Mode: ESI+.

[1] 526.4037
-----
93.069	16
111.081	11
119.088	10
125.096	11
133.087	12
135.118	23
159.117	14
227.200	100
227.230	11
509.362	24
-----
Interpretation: By mass alone: 125.096 C8H13O+, 111.081 C7H11O+. RT = 7.6 min

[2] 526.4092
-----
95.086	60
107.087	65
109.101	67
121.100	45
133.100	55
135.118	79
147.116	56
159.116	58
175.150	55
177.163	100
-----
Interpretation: C30H56NO6+; most likely C30H52O6 as [M+NH4]+. No structure assigned. Estimated probability 0.78. RT = 7.7 min.
Assigned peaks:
- 95.086 C7H11+
- 109.101 C8H13+
- 177.163 C13H21+

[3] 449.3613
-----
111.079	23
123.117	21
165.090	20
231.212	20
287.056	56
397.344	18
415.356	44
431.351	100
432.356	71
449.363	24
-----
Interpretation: Best ion formula, uncertain: C28H49O4+. RT = 7.6 min

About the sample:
Source given for the study: eudicotyledons
Instrument: Maxis II q-TOF
Preparation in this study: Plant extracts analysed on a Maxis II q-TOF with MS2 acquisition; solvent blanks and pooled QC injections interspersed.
Title: Various plant parts
